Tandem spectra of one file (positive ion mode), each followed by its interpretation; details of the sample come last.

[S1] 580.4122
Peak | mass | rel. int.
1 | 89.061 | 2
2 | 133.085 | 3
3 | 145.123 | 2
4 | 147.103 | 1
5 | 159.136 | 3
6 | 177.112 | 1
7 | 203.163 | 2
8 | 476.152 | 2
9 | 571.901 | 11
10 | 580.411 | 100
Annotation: Fragments with one fitting formula: 145.123 C8H17O2+. RT 0.8 min.

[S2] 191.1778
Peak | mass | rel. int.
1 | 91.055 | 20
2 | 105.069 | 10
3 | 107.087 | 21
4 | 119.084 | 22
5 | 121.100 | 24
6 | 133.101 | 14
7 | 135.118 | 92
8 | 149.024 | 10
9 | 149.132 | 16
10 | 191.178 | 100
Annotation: The ion is C14H23+. A better scan would help confirm this. RT 0.8 min.

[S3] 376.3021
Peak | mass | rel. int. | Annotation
1 | 121.100 | 9 | 
2 | 133.087 | 14 | 
3 | 135.117 | 53 | C10H15+
4 | 149.133 | 10 | C11H17+
5 | 151.097 | 54 | C6H15O4+
6 | 153.127 | 11 | C10H17O+
7 | 191.180 | 67 | C14H23+
8 | 209.187 | 17 | 
9 | 341.264 | 35 | 
10 | 376.305 | 100 | C20H42NO5+ precursor
Annotation: Ion formula probably C20H42NO5+. RT 0.8 min.

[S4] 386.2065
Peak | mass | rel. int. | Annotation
1 | 83.050 | 6 | 
2 | 133.065 | 4 | 
3 | 175.016 | 5 | C6H8O4P+
4 | 257.058 | 8 | C11H14O5P+
5 | 313.120 | 86 | C15H22O5P+ loss of C4H11N
6 | 369.182 | 100 | C19H30O5P+ loss of NH3
7 | 386.209 | 23 | C19H33NO5P+ precursor
Annotation: Ion formula probably C19H33NO5P+. RT 0.8 min.

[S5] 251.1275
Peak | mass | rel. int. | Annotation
1 | 79.057 | 4 | 
2 | 105.070 | 15 | C8H9+
3 | 133.064 | 100 | C9H9O+
4 | 149.024 | 23 | C8H5O3+
5 | 177.052 | 5 | 
6 | 209.117 | 6 | C12H17O3+ loss of C2H2O
7 | 251.127 | 30 | C14H19O4+ precursor
Annotation: C14H19O4+; most likely C14H18O4 as [M+H]+. No structure assigned. Class: Benzene and substituted derivatives. RT 0.9 min.

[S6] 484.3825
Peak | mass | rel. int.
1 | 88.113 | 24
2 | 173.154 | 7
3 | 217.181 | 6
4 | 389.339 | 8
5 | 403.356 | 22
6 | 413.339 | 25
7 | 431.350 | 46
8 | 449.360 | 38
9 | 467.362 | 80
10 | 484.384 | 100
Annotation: Fragments with one fitting formula: 88.113 C5H14N+. RT 0.9 min.

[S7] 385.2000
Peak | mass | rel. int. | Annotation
1 | 133.065 | 100 | C9H9O+
2 | 251.128 | 51 | C14H19O4+
3 | 332.266 | 4 | 
4 | 385.203 | 16 | C23H29O5+ precursor
Annotation: C23H29O5+; most likely C23H28O5 as [M+H]+. No structure assigned. RT 0.9 min.

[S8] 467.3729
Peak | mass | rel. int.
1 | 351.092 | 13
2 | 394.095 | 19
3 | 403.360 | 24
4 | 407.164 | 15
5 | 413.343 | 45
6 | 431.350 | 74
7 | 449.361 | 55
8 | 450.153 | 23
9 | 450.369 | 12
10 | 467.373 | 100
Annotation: Losses from the precursor: H2O to 449.361, 3 H2O to 413.343. Tentative formulas, best first: C28H51O5+, score 0.89. If right, neutral C28H50O5, [M+H]+. If C28H51O5+: assigned ions: 449.361 C28H49O4+, 431.350 C28H47O3+, 413.343 C28H45O2+. RT 0.9 min.

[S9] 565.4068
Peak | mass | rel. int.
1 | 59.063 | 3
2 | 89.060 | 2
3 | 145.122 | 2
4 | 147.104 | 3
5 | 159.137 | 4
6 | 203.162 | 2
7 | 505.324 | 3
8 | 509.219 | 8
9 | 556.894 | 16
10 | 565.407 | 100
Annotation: Ion formula probably C40H53O2+. The call may need more than this one scan. RT 0.9 min.

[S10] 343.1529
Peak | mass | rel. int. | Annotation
1 | 105.034 | 21 | C7H5O+
2 | 163.075 | 100 | C10H11O2+
3 | 302.142 | 9 | 
4 | 343.154 | 16 | C20H23O5+ precursor
Annotation: [M+H]+ of C20H22O5; best candidate, uncertain: Di(propylene glycol) dibenzoate, CC(COCC(C)OC(=O)c1ccccc1)OC(=O)c1ccccc1. Class: Benzene and substituted derivatives. RT 1.0 min.
Structure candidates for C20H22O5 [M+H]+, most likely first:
Di(propylene glycol) dibenzoate, CC(COCC(C)OC(=O)c1ccccc1)OC(=O)c1ccccc1: 0.69
2-(2-benzoyloxypropoxy)propyl benzoate, CC(COC(=O)c1ccccc1)OCC(C)OC(=O)c1ccccc1: 0.09
3-(3-benzoyloxypropoxy)propyl benzoate, O=C(OCCCOCCCOC(=O)c1ccccc1)c1ccccc1: 0.08
2-(1-benzoyloxypropan-2-yloxy)propyl benzoate, CC(COC(=O)c1ccccc1)OC(C)COC(=O)c1ccccc1: 0.08
not listed: 0.06

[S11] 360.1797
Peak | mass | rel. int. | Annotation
1 | 105.033 | 17 | C7H5O+
2 | 163.075 | 100 | C10H11O2+
3 | 343.153 | 23 | C20H23O5+ loss of NH3
4 | 360.180 | 9 | C20H26NO5+ precursor
Annotation: [M+NH4]+ of C20H22O5; a weak lead is Di(propylene glycol) dibenzoate, CC(COCC(C)OC(=O)c1ccccc1)OC(=O)c1ccccc1 or something close to it. RT 1.0 min.
Structure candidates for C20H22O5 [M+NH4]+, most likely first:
Di(propylene glycol) dibenzoate, CC(COCC(C)OC(=O)c1ccccc1)OC(=O)c1ccccc1: 0.40
3-(3-benzoyloxypropoxy)propyl benzoate, O=C(OCCCOCCCOC(=O)c1ccccc1)c1ccccc1: 0.08
2-(2-benzoyloxypropoxy)propyl benzoate, CC(COC(=O)c1ccccc1)OCC(C)OC(=O)c1ccccc1: 0.04
2-(1-benzoyloxypropan-2-yloxy)propyl benzoate, CC(COC(=O)c1ccccc1)OC(C)COC(=O)c1ccccc1: 0.03
not listed: 0.45

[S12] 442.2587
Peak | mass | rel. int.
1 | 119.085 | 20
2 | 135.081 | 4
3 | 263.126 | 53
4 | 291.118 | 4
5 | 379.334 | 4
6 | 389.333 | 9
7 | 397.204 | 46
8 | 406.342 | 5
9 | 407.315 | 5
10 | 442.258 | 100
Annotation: Fragments with one fitting formula: 135.081 C9H11O+, 119.085 C9H11+. RT 1.0 min.

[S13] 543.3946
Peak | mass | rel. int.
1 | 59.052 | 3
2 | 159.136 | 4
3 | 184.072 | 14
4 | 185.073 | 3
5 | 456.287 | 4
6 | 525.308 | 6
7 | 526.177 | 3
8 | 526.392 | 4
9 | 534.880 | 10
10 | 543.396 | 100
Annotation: No annotation. RT 1.0 min.

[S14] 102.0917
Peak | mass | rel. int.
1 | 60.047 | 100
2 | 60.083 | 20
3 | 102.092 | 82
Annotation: Ion formula probably C5H12NO+. RT 1.0 min.

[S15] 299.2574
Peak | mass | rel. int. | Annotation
1 | 57.072 | 6 | 
2 | 95.085 | 7 | C7H11+
3 | 109.103 | 6 | 
4 | 130.937 | 21 | 
5 | 153.152 | 6 | 
6 | 186.999 | 27 | 
7 | 243.061 | 17 | 
8 | 263.234 | 21 | 
9 | 281.246 | 100 | C18H33O2+ loss of H2O
10 | 299.256 | 56 | C18H35O3+ precursor
Annotation: C18H35O3+; most likely C18H34O3 as [M+H]+. No structure assigned. A better scan would help confirm this. RT 1.1 min.
Structure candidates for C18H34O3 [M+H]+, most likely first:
10-Oxooctadecanoic acid, CCCCCCCCC(=O)CCCCCCCCC(=O)O: 0.10
12-Oxooctadecanoic acid, CCCCCCC(=O)CCCCCCCCCCC(=O)O: 0.06
4-Oxooctadecanoic acid, CCCCCCCCCCCCCCC(=O)CCC(=O)O: 0.03
not listed: 0.81

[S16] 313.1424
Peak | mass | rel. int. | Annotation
1 | 91.055 | 78 | 
2 | 149.023 | 100 | C8H5O3+
3 | 205.086 | 30 | C12H13O3+
4 | 239.071 | 6 | C15H11O3+ loss of C4H10O
5 | 313.144 | 39 | C19H21O4+ precursor
Annotation: [M+H]+ of C19H20O4; probably Benzyl butyl phthalate, CCCCOC(=O)c1ccccc1C(=O)OCc1ccccc1 or a near isomer. Class: Benzene and substituted derivatives. RT 1.1 min.
Structure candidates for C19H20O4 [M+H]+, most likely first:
Benzyl butyl phthalate, CCCCOC(=O)c1ccccc1C(=O)OCc1ccccc1: 0.45
not listed: 0.55

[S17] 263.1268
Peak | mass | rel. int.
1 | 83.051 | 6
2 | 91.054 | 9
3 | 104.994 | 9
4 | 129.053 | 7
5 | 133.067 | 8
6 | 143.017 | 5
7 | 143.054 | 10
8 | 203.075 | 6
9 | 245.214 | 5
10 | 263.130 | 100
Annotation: Fragments with one fitting formula: 91.054 C7H7+. Possible markers: 91.054 (benzyl or tropylium). RT 1.1 min.

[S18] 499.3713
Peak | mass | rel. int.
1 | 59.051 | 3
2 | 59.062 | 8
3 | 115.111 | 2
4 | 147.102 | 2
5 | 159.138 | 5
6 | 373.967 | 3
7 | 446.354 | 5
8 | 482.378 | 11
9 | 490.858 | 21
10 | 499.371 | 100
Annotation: Fragments with one fitting formula: 159.138 C9H19O2+, 147.102 C7H15O3+. RT 1.2 min.

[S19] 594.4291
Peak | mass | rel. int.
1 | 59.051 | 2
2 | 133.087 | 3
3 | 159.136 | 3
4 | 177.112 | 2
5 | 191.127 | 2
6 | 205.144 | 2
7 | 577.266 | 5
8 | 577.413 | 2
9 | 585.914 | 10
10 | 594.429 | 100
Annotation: Unassigned. RT 1.2 min.

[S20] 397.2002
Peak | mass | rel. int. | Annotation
1 | 101.023 | 4 | C4H5O3+
2 | 107.085 | 9 | C8H11+
3 | 119.085 | 20 | C9H11+
4 | 133.064 | 13 | C9H9O+
5 | 135.080 | 27 | C9H11O+
6 | 149.095 | 4 | C10H13O+
7 | 199.112 | 6 | C14H15O+
8 | 207.101 | 26 | C12H15O3+
9 | 263.127 | 29 | C15H19O4+
10 | 397.200 | 100 | C24H29O5+ precursor
Annotation: Ion formula probably C24H29O5+. RT 1.2 min.
Structure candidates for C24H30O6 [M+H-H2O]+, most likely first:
Dimethyldibenzylidene sorbitol, Cc1ccc(C2OC3COC(c4ccc(C)c(C)c4)OC3C(C(O)CO)O2)cc1C: 0.10
Cc1cc(C)cc(C2OC3COC(c4cc(C)cc(C)c4)OC3C(C(O)CO)O2)c1: 0.03
not listed: 0.87

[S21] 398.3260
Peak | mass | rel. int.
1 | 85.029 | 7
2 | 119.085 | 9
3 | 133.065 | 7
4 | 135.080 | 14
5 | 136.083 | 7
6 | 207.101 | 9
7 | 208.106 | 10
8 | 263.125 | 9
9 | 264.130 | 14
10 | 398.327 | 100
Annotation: Ion formula probably C23H44NO4+. RT 1.2 min.

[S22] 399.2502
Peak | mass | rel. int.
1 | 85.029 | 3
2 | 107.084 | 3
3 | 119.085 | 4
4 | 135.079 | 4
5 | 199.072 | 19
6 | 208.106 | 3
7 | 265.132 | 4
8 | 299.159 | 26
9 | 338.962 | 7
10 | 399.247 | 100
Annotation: The ion is C18H40O7P+. A better scan would help confirm this. RT 1.2 min.

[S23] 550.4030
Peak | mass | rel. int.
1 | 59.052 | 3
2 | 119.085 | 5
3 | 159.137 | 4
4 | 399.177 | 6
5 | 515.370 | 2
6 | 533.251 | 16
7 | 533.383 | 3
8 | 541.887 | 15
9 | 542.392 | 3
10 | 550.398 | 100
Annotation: Fragments with one fitting formula: 119.085 C9H11+. RT 1.2 min.

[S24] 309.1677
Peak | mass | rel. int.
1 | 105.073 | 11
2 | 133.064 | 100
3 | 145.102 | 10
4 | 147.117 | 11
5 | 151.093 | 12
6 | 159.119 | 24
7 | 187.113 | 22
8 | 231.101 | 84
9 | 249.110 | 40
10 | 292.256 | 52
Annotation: Losses from the precursor: C6H10O5 to 147.117. Fragments with one fitting formula: 147.117 C11H15+, 145.102 C11H13+. RT 1.3 min.

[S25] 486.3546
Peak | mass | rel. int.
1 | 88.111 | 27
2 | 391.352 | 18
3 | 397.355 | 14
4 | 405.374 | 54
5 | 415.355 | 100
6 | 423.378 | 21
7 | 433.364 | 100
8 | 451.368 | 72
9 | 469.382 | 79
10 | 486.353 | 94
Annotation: Fragments with one fitting formula: 88.111 C5H14N+. RT 1.3 min.

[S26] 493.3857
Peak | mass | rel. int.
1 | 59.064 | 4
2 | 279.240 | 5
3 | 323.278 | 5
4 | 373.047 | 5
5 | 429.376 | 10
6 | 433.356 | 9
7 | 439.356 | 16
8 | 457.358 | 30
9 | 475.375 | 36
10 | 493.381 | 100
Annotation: Losses from the precursor: H2O to 475.375, 3 H2O to 439.356. RT 1.3 min.

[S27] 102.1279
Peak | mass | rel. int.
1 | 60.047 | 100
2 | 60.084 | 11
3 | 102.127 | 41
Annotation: Ion formula probably C6H16N+. Some main peaks are unassigned, so the spectrum may be mixed. RT 1.3 min.

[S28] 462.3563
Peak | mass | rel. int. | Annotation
1 | 221.155 | 23 | 
2 | 223.168 | 42 | C14H23O2+
3 | 249.112 | 13 | C14H17O4+
4 | 250.116 | 19 | 
5 | 341.012 | 14 | 
6 | 391.304 | 11 | 
7 | 409.313 | 20 | 
8 | 427.324 | 32 | 
9 | 445.330 | 69 | C28H45O4+ loss of NH3
10 | 462.355 | 100 | C28H48NO4+ precursor
Annotation: The ion is C28H48NO4+. A better scan would help confirm this. RT 1.3 min.

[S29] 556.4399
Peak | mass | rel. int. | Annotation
1 | 89.061 | 4 | C4H9O2+
2 | 133.086 | 10 | C6H13O3+
3 | 177.112 | 6 | C8H17O4+
4 | 371.228 | 41 | C16H35O9+
5 | 497.339 | 3 | 
6 | 498.342 | 15 | 
7 | 503.408 | 7 | 
8 | 521.419 | 21 | 
9 | 539.421 | 16 | 
10 | 556.441 | 100 | C28H62NO9+ precursor
Annotation: [M+NH4]+ of C28H58O9; a weak lead is Octaethylene glycol monododecyl ether, CCCCCCCCCCCCOCCOCCOCCOCCOCCOCCOCCOCCO or something close to it. Class: Organooxygen compounds. RT 1.6 min.
Structure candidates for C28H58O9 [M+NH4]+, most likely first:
Octaethylene glycol monododecyl ether, CCCCCCCCCCCCOCCOCCOCCOCCOCCOCCOCCOCCO: 0.60
CCCCCCCCCCC(C)OCCOCCOCCOCCOCCOCCOCCOCCO (in silico): 0.03
not listed: 0.37

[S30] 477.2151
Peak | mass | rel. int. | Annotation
1 | 117.010 | 4 | 
2 | 147.020 | 3 | 
3 | 165.031 | 10 | C5H10O4P+
4 | 183.041 | 20 | 
5 | 229.002 | 48 | C5H11O6P2+
6 | 379.108 | 13 | C15H25O7P2+ loss of C7H14
7 | 417.157 | 3 | 
8 | 434.238 | 4 | 
9 | 435.167 | 100 | C19H33O7P2+ loss of C3H6
10 | 477.217 | 70 | C22H39O7P2+ precursor
Annotation: Ion formula probably C22H39O7P2+. Class: Benzene and substituted derivatives. RT 1.7 min.

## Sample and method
Species: Homo sapiens
Sample metadata: method: positive mode QTOF; time: 12 months; treatment: subcutaneous leptin; clinical group: fatty liver disease (NAFLD); material: serum
Data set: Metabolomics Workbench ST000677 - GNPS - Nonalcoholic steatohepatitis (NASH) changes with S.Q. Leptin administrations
